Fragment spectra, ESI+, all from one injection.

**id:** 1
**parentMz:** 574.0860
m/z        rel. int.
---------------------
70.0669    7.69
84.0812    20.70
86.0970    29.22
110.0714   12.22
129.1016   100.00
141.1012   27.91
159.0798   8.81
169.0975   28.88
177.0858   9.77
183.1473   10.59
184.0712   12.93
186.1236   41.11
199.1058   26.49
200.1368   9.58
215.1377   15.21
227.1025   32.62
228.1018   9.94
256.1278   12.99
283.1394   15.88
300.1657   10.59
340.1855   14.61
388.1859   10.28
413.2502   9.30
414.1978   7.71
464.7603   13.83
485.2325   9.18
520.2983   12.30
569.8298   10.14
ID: Small ions: 110.0714 C5H8N3+, 86.0970 C5H12N+, 84.0812 C5H10N+. Eluted at 4.0 min.

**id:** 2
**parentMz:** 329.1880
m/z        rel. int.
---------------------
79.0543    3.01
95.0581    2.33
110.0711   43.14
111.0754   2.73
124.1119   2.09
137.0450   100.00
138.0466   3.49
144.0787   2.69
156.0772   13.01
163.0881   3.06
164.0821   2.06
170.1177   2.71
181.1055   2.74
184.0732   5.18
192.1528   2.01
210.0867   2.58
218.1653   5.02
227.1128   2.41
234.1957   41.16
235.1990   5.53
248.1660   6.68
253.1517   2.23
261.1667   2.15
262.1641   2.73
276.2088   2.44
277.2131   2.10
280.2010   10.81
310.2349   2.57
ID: Ion formula probably C19H25N2O3+. A better scan would help confirm this. Some main peaks are unassigned, so the spectrum may be mixed. Eluted at 4.0 min.

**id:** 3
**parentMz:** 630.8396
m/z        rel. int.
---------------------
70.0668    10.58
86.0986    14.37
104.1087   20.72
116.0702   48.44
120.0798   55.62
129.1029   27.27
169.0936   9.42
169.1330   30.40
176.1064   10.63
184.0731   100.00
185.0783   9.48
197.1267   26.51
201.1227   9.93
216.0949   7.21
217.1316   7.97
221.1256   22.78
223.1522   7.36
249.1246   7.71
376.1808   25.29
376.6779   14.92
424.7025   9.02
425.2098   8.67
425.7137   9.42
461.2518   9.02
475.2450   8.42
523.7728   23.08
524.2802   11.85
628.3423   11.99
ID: Small ions: 129.1029 C6H13N2O+, 116.0702 C5H10NO2+. Eluted at 4.0 min.

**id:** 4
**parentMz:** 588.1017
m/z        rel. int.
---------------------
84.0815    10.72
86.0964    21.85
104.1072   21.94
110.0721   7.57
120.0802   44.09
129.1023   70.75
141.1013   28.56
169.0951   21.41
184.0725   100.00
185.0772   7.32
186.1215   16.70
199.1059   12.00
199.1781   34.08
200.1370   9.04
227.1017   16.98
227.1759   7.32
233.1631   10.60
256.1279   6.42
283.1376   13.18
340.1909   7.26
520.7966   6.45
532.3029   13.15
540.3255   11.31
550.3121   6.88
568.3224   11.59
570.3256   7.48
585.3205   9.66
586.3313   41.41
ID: Small ions: 104.1072 C5H14NO+, 86.0964 C5H12N+, 84.0815 C5H10N+. Eluted at 4.1 min.

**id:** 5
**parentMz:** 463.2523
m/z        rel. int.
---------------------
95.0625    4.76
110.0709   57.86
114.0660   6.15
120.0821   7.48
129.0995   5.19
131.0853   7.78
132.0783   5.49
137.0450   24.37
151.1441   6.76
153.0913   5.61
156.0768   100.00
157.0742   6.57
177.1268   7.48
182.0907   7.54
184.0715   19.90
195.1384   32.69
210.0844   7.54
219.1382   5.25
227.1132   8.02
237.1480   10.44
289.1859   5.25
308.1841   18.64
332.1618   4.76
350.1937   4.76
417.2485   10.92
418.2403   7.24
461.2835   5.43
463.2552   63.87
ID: Mass differences fit CH2O2 to 417.2485. Small ions: 156.0768 C6H10N3O2+, 131.0853 C10H11+, 114.0660 C4H8N3O+, 110.0709 C5H8N3+. Eluted at 4.3 min.

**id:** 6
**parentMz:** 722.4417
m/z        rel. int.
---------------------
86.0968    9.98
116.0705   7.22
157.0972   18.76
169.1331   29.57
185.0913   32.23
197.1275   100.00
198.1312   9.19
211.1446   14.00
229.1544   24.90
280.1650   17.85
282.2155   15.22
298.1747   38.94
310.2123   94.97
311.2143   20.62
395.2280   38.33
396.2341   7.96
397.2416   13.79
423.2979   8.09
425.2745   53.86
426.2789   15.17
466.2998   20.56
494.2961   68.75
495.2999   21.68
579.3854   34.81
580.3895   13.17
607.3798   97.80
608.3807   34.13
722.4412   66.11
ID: Small ions: 116.0705 C5H10NO2+, 86.0968 C5H12N+. Eluted at 4.3 min.

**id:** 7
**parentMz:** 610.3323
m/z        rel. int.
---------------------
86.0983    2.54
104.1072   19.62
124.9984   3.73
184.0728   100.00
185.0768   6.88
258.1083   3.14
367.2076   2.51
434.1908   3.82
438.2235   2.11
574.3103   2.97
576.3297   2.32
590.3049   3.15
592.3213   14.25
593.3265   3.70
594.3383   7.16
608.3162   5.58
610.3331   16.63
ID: Mass differences fit H2O to 592.3213. Small ions: 104.1072 C5H14NO+. Formula candidates: C34H48N3O5S+ 0.14. Eluted at 4.4 min.

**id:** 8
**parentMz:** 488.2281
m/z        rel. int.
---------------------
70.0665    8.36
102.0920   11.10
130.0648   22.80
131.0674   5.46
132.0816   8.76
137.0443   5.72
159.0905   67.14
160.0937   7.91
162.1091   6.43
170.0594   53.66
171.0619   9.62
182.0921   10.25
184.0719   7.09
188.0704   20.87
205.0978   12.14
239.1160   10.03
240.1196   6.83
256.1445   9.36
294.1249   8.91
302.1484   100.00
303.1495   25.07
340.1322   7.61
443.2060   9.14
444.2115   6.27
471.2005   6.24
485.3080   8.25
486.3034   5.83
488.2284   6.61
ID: Ion formula C27H30N5O4+; adduct and structure open. Eluted at 4.4 min.

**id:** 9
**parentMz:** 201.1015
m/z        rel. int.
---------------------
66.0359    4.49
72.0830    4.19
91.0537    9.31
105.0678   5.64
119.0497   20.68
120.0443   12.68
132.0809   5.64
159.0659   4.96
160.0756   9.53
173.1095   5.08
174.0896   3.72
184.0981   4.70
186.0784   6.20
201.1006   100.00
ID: Formula candidates: C12H13N2O+ 0.54. If right, neutral C12H12N2O, [M+H]+. Under C12H13N2O+: assigned ions: 160.0756 C10H10NO+, 132.0809 C9H10N+, 120.0443 C7H6NO+, 119.0497 C8H7O+, 91.0537 C7H7+. Eluted at 4.4 min.

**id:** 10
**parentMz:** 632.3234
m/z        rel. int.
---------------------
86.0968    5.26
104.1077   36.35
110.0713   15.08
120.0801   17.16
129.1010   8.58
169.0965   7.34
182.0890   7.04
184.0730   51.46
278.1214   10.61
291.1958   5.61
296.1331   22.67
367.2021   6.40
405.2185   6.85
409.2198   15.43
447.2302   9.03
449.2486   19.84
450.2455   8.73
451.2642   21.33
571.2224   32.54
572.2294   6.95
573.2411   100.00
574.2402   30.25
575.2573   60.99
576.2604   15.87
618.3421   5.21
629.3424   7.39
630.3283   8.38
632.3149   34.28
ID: Small ions: 110.0713 C5H8N3+, 104.1077 C5H14NO+, 86.0968 C5H12N+. Eluted at 4.5 min.

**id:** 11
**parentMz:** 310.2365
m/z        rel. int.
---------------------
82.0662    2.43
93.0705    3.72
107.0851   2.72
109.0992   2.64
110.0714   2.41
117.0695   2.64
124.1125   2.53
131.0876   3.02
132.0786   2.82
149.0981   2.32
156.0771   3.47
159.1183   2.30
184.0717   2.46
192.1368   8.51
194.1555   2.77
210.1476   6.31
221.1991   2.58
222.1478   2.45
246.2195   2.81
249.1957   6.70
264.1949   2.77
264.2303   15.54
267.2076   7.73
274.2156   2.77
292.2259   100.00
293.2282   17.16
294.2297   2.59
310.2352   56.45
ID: Mass differences fit H2O to 292.2259, CH2O2 to 264.2303. Eluted at 4.6 min.

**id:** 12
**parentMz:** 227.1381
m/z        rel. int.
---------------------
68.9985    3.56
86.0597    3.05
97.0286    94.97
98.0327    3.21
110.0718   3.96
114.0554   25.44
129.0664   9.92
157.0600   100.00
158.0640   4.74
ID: Ion formula C11H19N2O3+; adduct and structure open. Likely class: Azolidines. Eluted at 4.7 min.
Fragment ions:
- 129.0664 C5H9N2O2+ loss of C6H10O
- 114.0554 C5H8NO2+ loss of C6H11NO
- 97.0286 C5H5O2+ loss of C6H14N2O

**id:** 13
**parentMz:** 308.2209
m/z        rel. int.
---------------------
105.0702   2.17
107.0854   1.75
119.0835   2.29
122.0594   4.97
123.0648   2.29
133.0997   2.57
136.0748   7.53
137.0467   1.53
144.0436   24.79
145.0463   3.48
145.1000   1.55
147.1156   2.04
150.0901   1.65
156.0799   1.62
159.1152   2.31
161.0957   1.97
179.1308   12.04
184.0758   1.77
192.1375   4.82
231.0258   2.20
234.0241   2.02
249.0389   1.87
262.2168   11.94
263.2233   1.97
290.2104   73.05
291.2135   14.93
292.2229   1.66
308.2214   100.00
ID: Ion formula probably C18H30NO3+. A better scan would help confirm this. Eluted at 4.7 min.

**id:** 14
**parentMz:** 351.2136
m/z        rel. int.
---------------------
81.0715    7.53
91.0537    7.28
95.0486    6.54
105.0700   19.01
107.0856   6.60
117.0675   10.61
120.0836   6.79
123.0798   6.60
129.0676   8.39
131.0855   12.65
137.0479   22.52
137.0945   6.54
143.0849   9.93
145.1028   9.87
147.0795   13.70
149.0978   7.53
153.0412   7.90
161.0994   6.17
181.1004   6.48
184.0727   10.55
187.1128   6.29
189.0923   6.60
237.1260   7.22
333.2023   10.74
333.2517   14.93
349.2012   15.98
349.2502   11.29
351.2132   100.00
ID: Mass differences fit H2O to 333.2023. Small ions: 131.0855 C10H11+, 107.0856 C8H11+, 105.0700 C8H9+, 91.0537 C7H7+. Eluted at 4.7 min.

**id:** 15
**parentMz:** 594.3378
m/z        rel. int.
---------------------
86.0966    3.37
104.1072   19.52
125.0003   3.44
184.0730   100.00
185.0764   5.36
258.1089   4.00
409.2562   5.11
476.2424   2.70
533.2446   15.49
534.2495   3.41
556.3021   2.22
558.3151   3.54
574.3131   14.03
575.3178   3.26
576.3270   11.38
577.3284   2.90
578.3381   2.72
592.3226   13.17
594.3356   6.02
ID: Mass differences fit H2O to 576.3270. Small ions: 104.1072 C5H14NO+. Eluted at 4.8 min.

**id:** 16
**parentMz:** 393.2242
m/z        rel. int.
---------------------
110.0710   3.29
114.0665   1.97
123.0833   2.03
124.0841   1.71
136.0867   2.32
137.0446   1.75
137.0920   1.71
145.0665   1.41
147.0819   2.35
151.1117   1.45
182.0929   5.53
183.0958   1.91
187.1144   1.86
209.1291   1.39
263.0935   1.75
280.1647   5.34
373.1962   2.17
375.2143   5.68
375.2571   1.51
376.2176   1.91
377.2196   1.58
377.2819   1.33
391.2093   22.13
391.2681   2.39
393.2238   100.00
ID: Ion formula probably C20H34NaO6+. A better scan would help confirm this. Eluted at 4.9 min.
Fragment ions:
- 393.2238 C20H34NaO6+ precursor
- 375.2143 C20H32NaO5+ loss of H2O
- 151.1117 C10H15O+
- 147.0819 C10H11O+
- 137.0446 C4H9O5+

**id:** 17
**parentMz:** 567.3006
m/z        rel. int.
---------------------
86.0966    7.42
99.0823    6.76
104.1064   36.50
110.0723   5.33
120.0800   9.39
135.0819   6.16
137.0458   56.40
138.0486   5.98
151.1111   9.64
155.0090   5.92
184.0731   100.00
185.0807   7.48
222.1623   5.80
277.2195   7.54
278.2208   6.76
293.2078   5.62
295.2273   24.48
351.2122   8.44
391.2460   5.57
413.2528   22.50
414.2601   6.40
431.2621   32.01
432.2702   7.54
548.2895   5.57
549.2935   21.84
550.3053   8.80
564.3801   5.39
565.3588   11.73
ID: Mass differences fit H2O to 549.2935. Small ions: 104.1064 C5H14NO+, 86.0966 C5H12N+. Formula candidates: C31H43N4O4S+ 0.16. Eluted at 4.9 min.

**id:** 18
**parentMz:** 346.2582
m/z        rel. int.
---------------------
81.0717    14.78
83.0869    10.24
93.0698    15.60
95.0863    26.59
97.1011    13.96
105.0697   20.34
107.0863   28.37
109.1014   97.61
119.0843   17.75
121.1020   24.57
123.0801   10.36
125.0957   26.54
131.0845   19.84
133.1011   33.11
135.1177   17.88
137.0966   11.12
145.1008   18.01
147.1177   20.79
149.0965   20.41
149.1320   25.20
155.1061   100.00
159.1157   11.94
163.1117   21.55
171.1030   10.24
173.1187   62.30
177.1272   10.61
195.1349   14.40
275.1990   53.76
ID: Likely formula C18H32O5 ([M+NH4]+, ion C18H36NO5+). Likely class: Fatty Acyls. Eluted at 5.0 min.
Fragment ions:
- 177.1272 C12H17O+ loss of C6H19NO4
- 173.1187 C9H17O3+ loss of C9H19NO2
- 171.1030 C9H15O3+ loss of C9H21NO2
- 163.1117 C11H15O+ loss of C7H21NO4
- 149.1320 C11H17+ loss of C7H19NO5
- 149.0965 C10H13O+ loss of C8H23NO4
- 147.1177 C11H15+ loss of C7H21NO5
- 145.1008 C11H13+
- 137.0966 C9H13O+
- 135.1177 C10H15+
- 133.1011 C10H13+
- 125.0957 C8H13O+
- 123.0801 C8H11O+
- 121.1020 C9H13+
- 109.1014 C8H13+
- 107.0863 C8H11+
- 105.0697 C8H9+
- 97.1011 C7H13+
- 95.0863 C7H11+
- 93.0698 C7H9+

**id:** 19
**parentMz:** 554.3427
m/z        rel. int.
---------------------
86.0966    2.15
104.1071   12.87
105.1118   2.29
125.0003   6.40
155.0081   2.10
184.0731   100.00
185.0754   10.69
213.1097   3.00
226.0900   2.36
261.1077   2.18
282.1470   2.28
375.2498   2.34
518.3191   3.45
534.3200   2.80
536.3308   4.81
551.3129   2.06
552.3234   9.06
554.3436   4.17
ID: Likely formula C26H52NO9P ([M+H]+, ion C26H53NO9P+). Likely class: Glycerophospholipids. Eluted at 5.1 min.
Fragment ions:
- 554.3436 C26H53NO9P+ precursor
- 184.0731 C5H15NO4P+
- 125.0003 C2H6O4P+
- 104.1071 C5H14NO+
Possible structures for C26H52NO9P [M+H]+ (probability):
- CC(=O)OC(COCCCCCCCCCCCCCCCC(=O)O)COP(=O)([O-])OCC[N+](C)(C)C, p=0.09
- something else, p=0.91

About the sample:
Source given for the study: food metagenome
Instrument: maXis
Preparation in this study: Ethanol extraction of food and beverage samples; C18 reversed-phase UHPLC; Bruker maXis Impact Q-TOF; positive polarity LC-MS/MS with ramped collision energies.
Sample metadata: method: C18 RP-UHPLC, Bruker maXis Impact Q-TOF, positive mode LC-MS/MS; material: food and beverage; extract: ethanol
Title: Global Foodomics dataset 3500
Tags: food
